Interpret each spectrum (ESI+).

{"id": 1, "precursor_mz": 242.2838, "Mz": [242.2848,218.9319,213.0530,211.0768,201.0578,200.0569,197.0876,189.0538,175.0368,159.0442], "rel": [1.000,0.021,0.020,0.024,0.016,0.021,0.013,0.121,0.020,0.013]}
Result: Tentative composition C16H36N+. Retention time: 440 s.

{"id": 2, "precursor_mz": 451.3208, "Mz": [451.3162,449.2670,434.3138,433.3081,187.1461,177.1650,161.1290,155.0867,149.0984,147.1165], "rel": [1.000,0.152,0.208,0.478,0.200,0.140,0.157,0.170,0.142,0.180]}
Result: Tentative composition C30H43O3+. Retention time: 443 s.

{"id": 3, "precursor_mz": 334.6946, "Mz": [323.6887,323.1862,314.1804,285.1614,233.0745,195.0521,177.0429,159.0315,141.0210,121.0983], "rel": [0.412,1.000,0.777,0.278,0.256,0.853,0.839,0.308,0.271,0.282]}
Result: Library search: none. No confident formula. Retention time: 443 s.

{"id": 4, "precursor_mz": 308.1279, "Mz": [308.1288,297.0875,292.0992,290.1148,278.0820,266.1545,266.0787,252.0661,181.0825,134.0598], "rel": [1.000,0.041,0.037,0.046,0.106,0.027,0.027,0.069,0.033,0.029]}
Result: Tentative composition C19H18NO3+. Retention time: 439 s.

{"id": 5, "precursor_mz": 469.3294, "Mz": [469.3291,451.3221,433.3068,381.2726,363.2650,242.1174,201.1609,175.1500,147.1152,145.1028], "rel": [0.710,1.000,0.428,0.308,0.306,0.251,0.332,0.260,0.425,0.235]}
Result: Tentative composition C30H45O4+. Much of the strong signal is not assigned to this ion. Retention time: 438 s.

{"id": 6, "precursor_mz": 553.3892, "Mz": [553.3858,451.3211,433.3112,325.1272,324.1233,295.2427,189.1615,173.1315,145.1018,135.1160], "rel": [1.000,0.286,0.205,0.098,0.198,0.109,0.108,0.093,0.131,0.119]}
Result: Tentative composition C35H53O5+. Retention time: 443 s.
Peaks: 553.3858 C35H53O5+ (precursor); 451.3211 C30H43O3+ (loss of C5H10O2); 433.3112 C30H41O2+ (loss of C5H12O3); 295.2427 C22H31+; 173.1315 C13H17+; 145.1018 C11H13+; 135.1160 C10H15+

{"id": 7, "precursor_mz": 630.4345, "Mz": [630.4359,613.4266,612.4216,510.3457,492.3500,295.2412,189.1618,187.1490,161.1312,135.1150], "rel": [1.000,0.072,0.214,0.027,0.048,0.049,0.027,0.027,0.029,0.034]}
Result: Tentative composition C37H60NO7+. This ion alone may not settle the call. Retention time: 439 s.
Peaks: 630.4359 C37H60NO7+ (precursor); 612.4216 C37H58NO6+ (loss of H2O); 510.3457 C28H48NO7+ (loss of C9H12); 295.2412 C22H31+; 189.1618 C14H21+; 187.1490 C14H19+; 161.1312 C12H17+

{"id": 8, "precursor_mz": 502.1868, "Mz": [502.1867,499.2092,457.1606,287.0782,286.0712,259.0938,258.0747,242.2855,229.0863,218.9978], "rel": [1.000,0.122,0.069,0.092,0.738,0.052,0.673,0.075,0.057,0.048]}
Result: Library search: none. Candidate ion formulas, none certain: C21H32N3O9S+ (score 0.11, explains 79%). Retention time: 445 s.

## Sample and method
Organism: Citrus sinensis
Instrument: maXis 4G
Preparation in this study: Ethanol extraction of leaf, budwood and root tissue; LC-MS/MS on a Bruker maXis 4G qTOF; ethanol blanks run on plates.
Setting: orchard grove
Genotype: rootstock Swingle
Disease rating: 3.5
Extract: ethanol
Strain: Valencia scion
Material: Roots
Data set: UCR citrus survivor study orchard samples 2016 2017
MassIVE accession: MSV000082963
